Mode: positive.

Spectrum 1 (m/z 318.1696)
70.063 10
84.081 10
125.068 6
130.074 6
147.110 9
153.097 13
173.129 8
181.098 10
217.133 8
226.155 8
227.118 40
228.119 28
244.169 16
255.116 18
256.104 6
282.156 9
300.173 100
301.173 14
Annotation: Mass differences fit C2H2O3 to 244.169. Best ion formula, uncertain: C18H24NO4+. A better scan would help confirm this. Much of the strong signal is not assigned to this ion. Retention time: 2.2 min.

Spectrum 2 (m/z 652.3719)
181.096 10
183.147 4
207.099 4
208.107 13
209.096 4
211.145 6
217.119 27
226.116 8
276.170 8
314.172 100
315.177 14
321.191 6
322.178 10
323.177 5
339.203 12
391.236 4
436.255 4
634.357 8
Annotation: Assigned ions: 208.107 C10H14N3O2+, 181.096 C9H13N2O2+. C30H50N7O9+; most likely C30H49N7O9 as [M+H]+. No structure assigned. Retention time: 2.2 min.
Possible structures for C30H49N7O9 [M+H]+ (probability): 0.13 CC(C)CC(NC(=O)C1CCCN1C(=O)C(N)CCC(N)=O)C(=O)N1CCCC1C(=O)N1CCCC1C(=O)NC(C(=O)O)C(C)O (in silico); 0.87 other

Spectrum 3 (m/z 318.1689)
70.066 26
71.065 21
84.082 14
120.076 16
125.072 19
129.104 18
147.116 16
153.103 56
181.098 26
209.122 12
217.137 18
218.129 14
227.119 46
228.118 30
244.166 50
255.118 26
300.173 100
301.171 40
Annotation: Mass differences fit C2H2O3 to 244.166. Best ion formula, uncertain: C18H24NO4+. A better scan would help confirm this. Much of the strong signal is not assigned to this ion. Retention time: 2.2 min.

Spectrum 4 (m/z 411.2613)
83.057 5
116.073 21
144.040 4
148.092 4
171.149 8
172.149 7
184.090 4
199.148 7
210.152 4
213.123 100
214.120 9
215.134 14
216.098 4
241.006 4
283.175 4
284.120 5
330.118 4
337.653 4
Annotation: Tentatively CC(C)C(N)C(=O)NC(C(=O)N1CCCC1C(=O)N1CCCC1C(=O)O)C(C)C or a related isomer (C20H34N4O5, [M+H]+). A better scan would help confirm this. Retention time: 2.2 min.
Possible structures for C20H34N4O5 [M+H]+ (probability): 0.56 CC(C)C(N)C(=O)NC(C(=O)N1CCCC1C(=O)N1CCCC1C(=O)O)C(C)C; 0.44 other

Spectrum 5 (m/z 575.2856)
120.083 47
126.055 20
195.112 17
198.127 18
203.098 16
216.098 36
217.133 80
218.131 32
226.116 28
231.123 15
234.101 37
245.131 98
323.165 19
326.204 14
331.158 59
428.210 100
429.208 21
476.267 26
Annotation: Tentatively NC(=O)CCC(NC(=O)C1CCCN1C(=O)C1CCCN1C(=O)C(N)Cc1ccccc1)C(=O)NC(CO)C(=O)O or a related isomer (C27H38N6O8, [M+H]+). A better scan would help confirm this. Retention time: 2.2 min.
Possible structures for C27H38N6O8 [M+H]+ (probability): 0.69 NC(=O)CCC(NC(=O)C1CCCN1C(=O)C1CCCN1C(=O)C(N)Cc1ccccc1)C(=O)NC(CO)C(=O)O; 0.31 other

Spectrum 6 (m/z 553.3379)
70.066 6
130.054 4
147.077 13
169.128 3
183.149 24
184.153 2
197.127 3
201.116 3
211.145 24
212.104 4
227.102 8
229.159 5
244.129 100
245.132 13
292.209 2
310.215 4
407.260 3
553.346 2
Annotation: Main product ions: 244.129 C10H18N3O4+, 229.159 C16H21O+, 211.145 C11H19N2O2+, 183.149 C10H19N2O+, 147.077 C5H11N2O3+, 70.066 C4H8N+. Tentatively CC(C)CC(N)C(=O)N1CCCC1C(=O)NC(C(=O)N1CCCC1C(=O)NC(CCC(N)=O)C(=O)O)C(C)C or a related isomer (C26H44N6O7, [M+H]+). Retention time: 2.2 min.
Possible structures for C26H44N6O7 [M+H]+ (probability): 0.50 CC(C)CC(N)C(=O)N1CCCC1C(=O)NC(C(=O)N1CCCC1C(=O)NC(CCC(N)=O)C(=O)O)C(C)C; 0.04 CCC(C)C(N)C(=O)N1CCCC1C(=O)NC(C(=O)N1CCCC1C(=O)NC(CCC(N)=O)C(=O)O)C(C)C (in silico); 0.46 other

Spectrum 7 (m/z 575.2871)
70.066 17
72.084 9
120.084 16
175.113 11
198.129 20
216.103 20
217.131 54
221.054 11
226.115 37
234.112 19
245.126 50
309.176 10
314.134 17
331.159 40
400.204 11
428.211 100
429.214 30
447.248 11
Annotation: Tentatively NC(=O)CCC(NC(=O)C1CCCN1C(=O)C1CCCN1C(=O)C(N)Cc1ccccc1)C(=O)NC(CO)C(=O)O or a related isomer (C27H38N6O8, [M+H]+). Class: Polypeptides. A better scan would help confirm this. Retention time: 2.2 min.
Possible structures for C27H38N6O8 [M+H]+ (probability): 0.69 NC(=O)CCC(NC(=O)C1CCCN1C(=O)C1CCCN1C(=O)C(N)Cc1ccccc1)C(=O)NC(CO)C(=O)O; 0.31 other

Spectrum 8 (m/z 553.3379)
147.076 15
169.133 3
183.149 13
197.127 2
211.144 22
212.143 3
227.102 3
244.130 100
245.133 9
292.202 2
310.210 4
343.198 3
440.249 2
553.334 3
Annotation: Peaks explained: 244.130 C10H18N3O4+, 211.144 C11H19N2O2+, 183.149 C10H19N2O+, 147.076 C5H11N2O3+. Tentatively CC(C)CC(N)C(=O)N1CCCC1C(=O)NC(C(=O)N1CCCC1C(=O)NC(CCC(N)=O)C(=O)O)C(C)C or a related isomer (C26H44N6O7, [M+H]+). Retention time: 2.3 min.
Possible structures for C26H44N6O7 [M+H]+ (probability): 0.54 CC(C)CC(N)C(=O)N1CCCC1C(=O)NC(C(=O)N1CCCC1C(=O)NC(CCC(N)=O)C(=O)O)C(C)C; 0.07 CCC(C)C(N)C(=O)N1CCCC1C(=O)NC(C(=O)N1CCCC1C(=O)NC(CCC(N)=O)C(=O)O)C(C)C (in silico); 0.39 other

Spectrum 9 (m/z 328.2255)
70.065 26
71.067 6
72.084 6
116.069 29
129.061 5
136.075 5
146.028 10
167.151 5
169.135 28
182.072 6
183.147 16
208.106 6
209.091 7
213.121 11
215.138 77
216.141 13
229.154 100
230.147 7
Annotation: Best ion formula, uncertain: C16H30N3O4+. A better scan would help confirm this. Retention time: 2.3 min.
Possible structures for C16H29N3O4 [M+H]+ (probability): 0.19 Ile-Pro-Val, CCC(C)C(N)C(=O)N1CCCC1C(=O)NC(C(=O)O)C(C)C; 0.05 Leu-Pro-Val, CC(C)CC(N)C(=O)N1CCCC1C(=O)NC(C(=O)O)C(C)C; 0.03 CCC(C)C(NC(=O)C1CCCN1C(=O)C(N)C(C)C)C(=O)O; 0.73 other

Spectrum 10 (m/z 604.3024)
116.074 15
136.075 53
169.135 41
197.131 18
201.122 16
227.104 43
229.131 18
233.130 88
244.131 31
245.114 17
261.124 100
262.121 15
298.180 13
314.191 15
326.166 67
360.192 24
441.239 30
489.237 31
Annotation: Tentatively beta-casochemotide-1, CC(C)C(NC(=O)C1CCCN1C(=O)C(N)Cc1ccc(O)cc1)C(=O)NC(CCC(=O)O)C(=O)N1CCCC1C(=O)O or a related isomer (C29H41N5O9, [M+H]+). Class: Polypeptides. A better scan would help confirm this. Retention time: 2.3 min.
Possible structures for C29H41N5O9 [M+H]+ (probability): 0.37 beta-casochemotide-1, CC(C)C(NC(=O)C1CCCN1C(=O)C(N)Cc1ccc(O)cc1)C(=O)NC(CCC(=O)O)C(=O)N1CCCC1C(=O)O; 0.63 other

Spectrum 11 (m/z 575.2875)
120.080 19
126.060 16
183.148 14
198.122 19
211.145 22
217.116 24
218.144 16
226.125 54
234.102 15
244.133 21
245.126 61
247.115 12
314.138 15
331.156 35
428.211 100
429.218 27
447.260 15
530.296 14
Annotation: Tentatively NC(=O)CCC(NC(=O)C1CCCN1C(=O)C1CCCN1C(=O)C(N)Cc1ccccc1)C(=O)NC(CO)C(=O)O or a related isomer (C27H38N6O8, [M+H]+). A better scan would help confirm this. Retention time: 2.3 min.
Possible structures for C27H38N6O8 [M+H]+ (probability): 0.67 NC(=O)CCC(NC(=O)C1CCCN1C(=O)C1CCCN1C(=O)C(N)Cc1ccccc1)C(=O)NC(CO)C(=O)O; 0.33 other

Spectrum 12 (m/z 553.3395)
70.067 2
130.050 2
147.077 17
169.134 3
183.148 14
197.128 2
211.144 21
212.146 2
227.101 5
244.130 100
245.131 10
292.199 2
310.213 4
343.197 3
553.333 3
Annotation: Main product ions: 244.130 C10H18N3O4+, 211.144 C11H19N2O2+, 183.148 C10H19N2O+, 147.077 C5H11N2O3+. Tentatively CC(C)CC(N)C(=O)N1CCCC1C(=O)NC(C(=O)N1CCCC1C(=O)NC(CCC(N)=O)C(=O)O)C(C)C or a related isomer (C26H44N6O7, [M+H]+). Retention time: 2.3 min.
Possible structures for C26H44N6O7 [M+H]+ (probability): 0.54 CC(C)CC(N)C(=O)N1CCCC1C(=O)NC(C(=O)N1CCCC1C(=O)NC(CCC(N)=O)C(=O)O)C(C)C; 0.07 CCC(C)C(N)C(=O)N1CCCC1C(=O)NC(C(=O)N1CCCC1C(=O)NC(CCC(N)=O)C(=O)O)C(C)C (in silico); 0.39 other

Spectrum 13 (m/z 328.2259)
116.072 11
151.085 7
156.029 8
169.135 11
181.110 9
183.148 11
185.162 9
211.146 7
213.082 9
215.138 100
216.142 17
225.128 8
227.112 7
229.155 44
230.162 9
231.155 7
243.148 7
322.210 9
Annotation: C16H30N3O4+; most likely C16H29N3O4 as [M+H]+. No structure assigned. A better scan would help confirm this. Retention time: 2.3 min.
Possible structures for C16H29N3O4 [M+H]+ (probability): 0.15 Ile-Pro-Val, CCC(C)C(N)C(=O)N1CCCC1C(=O)NC(C(=O)O)C(C)C; 0.03 Leu-Pro-Val, CC(C)CC(N)C(=O)N1CCCC1C(=O)NC(C(=O)O)C(C)C; 0.82 other

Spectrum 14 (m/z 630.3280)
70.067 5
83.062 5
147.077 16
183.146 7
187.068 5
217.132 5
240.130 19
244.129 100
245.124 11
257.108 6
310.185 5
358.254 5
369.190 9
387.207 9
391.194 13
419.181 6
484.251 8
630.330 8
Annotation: C30H44N7O8+; most likely C30H43N7O8 as [M+H]+. No structure assigned. A better scan would help confirm this. Retention time: 2.3 min.
Possible structures for C30H43N7O8 [M+H]+ (probability): 0.13 NCCCCC(NC(=O)C1CCC(=O)N1)C(=O)NC(Cc1ccccc1)C(=O)N1CCCC1C(=O)NC(CCC(N)=O)C(=O)O (in silico); 0.87 other

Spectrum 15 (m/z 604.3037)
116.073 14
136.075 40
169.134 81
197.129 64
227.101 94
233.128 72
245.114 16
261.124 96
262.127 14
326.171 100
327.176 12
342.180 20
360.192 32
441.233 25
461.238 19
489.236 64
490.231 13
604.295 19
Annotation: Tentatively beta-casochemotide-1, CC(C)C(NC(=O)C1CCCN1C(=O)C(N)Cc1ccc(O)cc1)C(=O)NC(CCC(=O)O)C(=O)N1CCCC1C(=O)O or a related isomer (C29H41N5O9, [M+H]+). A better scan would help confirm this. Retention time: 2.3 min.
Possible structures for C29H41N5O9 [M+H]+ (probability): 0.37 beta-casochemotide-1, CC(C)C(NC(=O)C1CCCN1C(=O)C(N)Cc1ccc(O)cc1)C(=O)NC(CCC(=O)O)C(=O)N1CCCC1C(=O)O; 0.63 other

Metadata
Species: Pseudomonas aeruginosa
Instrument: microTOF LC
Genotype: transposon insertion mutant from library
Extract: ethyl acetate/methanol
Strain: PA14
Study: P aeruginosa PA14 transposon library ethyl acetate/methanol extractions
